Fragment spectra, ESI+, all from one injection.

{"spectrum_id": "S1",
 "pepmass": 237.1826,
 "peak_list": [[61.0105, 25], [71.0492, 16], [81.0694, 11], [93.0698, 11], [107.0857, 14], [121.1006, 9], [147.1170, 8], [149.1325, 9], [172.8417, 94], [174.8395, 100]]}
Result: Ion C15H25O2+, likely [M+H]+ of C15H24O2; structure open. Much of the strong signal is not assigned to this ion. RT 7.9 min.

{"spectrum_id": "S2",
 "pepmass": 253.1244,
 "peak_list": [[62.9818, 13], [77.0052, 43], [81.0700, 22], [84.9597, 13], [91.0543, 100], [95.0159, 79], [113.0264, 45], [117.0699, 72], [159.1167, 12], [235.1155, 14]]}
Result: Best ion formula, uncertain: C14H21O2S+. (p = 0.78). RT 6.8 min.
Peak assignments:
- 77.0052 = C2H5OS+
- 81.0700 = C6H9+
- 91.0543 = C7H7+
- 95.0159 = C2H7O2S+
- 117.0699 = C9H9+
- 159.1167 = C12H15+ (C2H6O2S lost)
- 235.1155 = C14H19OS+ (H2O lost)

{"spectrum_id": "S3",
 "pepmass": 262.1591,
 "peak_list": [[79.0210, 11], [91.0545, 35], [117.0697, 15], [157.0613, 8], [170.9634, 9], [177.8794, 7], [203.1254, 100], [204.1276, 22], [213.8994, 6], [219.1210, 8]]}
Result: Small ions: 117.0697 C9H9+, 91.0545 C7H7+. RT 6.8 min.

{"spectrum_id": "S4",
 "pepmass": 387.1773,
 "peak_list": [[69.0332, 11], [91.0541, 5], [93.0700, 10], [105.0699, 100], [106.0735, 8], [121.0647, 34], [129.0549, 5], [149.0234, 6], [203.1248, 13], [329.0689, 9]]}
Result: Ion C22H27O6+, likely [M+H]+ of C22H26O6; structure open. (p = 0.73). RT 7.8 min.
Structure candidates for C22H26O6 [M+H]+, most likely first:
- Cc1ccc(C2OC3COC(c4ccc(C)cc4)OC3C(C(O)CO)O2)cc1 0.34
- Cc1ccccc1C1(C)OC2COC(c3ccccc3)OC2C(C(O)CO)O1 0.11
- Cc1ccc(C2OCC(C(O)C(O)C3COC(c4ccc(C)cc4)O3)O2)cc1 0.06
- CC1(c2ccccc2)OC2COC(C)(c3ccccc3)OC2C(C(O)CO)O1 0.05
- Cc1ccc(C2OCC(C3OC(c4ccc(C)cc4)OC3C(O)CO)O2)cc1 0.04
- other 0.40
Peak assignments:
- 69.0332 = C4H5O+
- 91.0541 = C7H7+
- 93.0700 = C7H9+
- 105.0699 = C8H9+
- 121.0647 = C8H9O+
- 129.0549 = C6H9O3+
- 149.0234 = C8H5O3+

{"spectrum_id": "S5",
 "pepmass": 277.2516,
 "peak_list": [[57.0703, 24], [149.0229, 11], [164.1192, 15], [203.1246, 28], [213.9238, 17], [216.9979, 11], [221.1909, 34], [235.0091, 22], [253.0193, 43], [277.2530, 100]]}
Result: Mass differences fit C4H8 to 221.1909. Small ions: 57.0703 C4H9+. RT 7.1 min.

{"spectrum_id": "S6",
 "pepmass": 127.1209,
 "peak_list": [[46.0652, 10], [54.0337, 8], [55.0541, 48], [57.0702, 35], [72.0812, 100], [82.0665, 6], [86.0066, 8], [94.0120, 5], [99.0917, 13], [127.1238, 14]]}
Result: Mass differences fit C2H4 to 99.0917. Small ions: 55.0541 C4H7+, 54.0337 C3H4N+, 46.0652 C2H8N+. RT 7.7 min.

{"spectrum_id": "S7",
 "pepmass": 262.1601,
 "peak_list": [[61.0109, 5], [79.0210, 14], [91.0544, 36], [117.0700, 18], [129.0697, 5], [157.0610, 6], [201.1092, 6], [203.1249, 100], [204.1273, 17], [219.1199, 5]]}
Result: Small ions: 129.0697 C10H9+, 117.0700 C9H9+, 91.0544 C7H7+. RT 7.6 min.

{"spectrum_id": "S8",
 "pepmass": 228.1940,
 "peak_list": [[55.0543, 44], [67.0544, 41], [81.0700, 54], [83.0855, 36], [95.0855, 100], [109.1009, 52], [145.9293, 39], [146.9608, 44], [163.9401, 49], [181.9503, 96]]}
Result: Ion C13H26NO2+, likely [M+NH4]+ of C13H22O2; structure open. Much of the strong signal is not assigned to this ion. RT 7.4 min.

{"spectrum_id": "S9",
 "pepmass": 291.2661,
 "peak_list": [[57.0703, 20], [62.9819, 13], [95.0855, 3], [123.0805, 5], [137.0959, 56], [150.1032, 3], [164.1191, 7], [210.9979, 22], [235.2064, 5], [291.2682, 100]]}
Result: Best ion formula, uncertain: C20H35O+. (p = 0.79). RT 7.5 min.
Peak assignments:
- 57.0703 = C4H9+
- 95.0855 = C7H11+
- 123.0805 = C8H11O+
- 137.0959 = C9H13O+
- 164.1191 = C11H16O+•
- 235.2064 = C16H27O+ (C4H8 lost)
- 291.2682 = C20H35O+ precursor

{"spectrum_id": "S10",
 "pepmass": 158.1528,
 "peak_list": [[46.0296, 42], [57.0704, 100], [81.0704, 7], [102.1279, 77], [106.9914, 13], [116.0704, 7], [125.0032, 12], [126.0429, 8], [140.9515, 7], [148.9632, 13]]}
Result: Ion C9H20NO+, likely [M+H]+ of C9H19NO; structure open. (p = 0.87). RT 7.2 min.
Peak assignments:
- 46.0296 = CH4NO+
- 57.0704 = C4H9+
- 81.0704 = C6H9+ (C3H11NO lost)
- 102.1279 = C6H16N+ (C3H4O lost)

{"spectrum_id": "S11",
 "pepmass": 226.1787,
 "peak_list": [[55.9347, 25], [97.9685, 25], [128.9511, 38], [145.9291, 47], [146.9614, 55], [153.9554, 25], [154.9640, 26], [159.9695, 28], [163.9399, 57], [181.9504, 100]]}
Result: The ion is C13H24NO2+. Another ion of the same compound would help confirm this. Much of the strong signal is not assigned to this ion. RT 6.9 min.

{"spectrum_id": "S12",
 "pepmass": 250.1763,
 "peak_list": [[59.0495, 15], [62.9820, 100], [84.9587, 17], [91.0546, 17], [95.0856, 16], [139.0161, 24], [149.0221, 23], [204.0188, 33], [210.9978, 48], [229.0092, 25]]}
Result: Best ion formula, uncertain: C13H25NNaO2+. Another ion of the same compound would help confirm this. Much of the strong signal is not assigned to this ion. RT 7.3 min.

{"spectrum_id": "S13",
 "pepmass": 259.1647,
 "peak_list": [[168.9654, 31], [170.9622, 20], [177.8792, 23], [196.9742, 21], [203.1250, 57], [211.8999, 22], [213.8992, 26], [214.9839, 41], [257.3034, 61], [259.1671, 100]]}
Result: Best ion formula, uncertain: C15H24NaO2+. Another ion of the same compound would help confirm this. Much of the strong signal is not assigned to this ion. RT 7.9 min.

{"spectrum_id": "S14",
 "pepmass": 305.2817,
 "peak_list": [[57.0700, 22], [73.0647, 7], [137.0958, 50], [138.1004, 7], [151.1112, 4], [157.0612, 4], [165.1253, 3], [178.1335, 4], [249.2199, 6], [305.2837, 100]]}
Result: Ion C21H37O+, likely [M+H]+ of C21H36O; structure open. (p = 0.76). RT 7.7 min.
Peak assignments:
- 57.0700 = C4H9+
- 73.0647 = C4H9O+
- 137.0958 = C9H13O+
- 151.1112 = C10H15O+
- 249.2199 = C17H29O+ (C4H8 lost)
- 305.2837 = C21H37O+ precursor

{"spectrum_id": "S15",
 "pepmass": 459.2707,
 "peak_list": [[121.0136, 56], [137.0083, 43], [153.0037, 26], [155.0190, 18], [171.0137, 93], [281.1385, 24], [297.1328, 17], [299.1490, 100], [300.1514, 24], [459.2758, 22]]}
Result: Not annotated. RT 7.5 min.

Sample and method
Species: Taonia atomaria
MS platform: LCMS-qTOF
Preparation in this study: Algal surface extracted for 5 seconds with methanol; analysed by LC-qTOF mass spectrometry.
Study design: Surface metabolites of the brown alga Taonia atomaria were extracted by a brief methanol rinse and profiled by LC-MS as part of the COHESION project.
Sample: extract: methanol, 5 s surface rinse; material: algal surface extract
Dataset: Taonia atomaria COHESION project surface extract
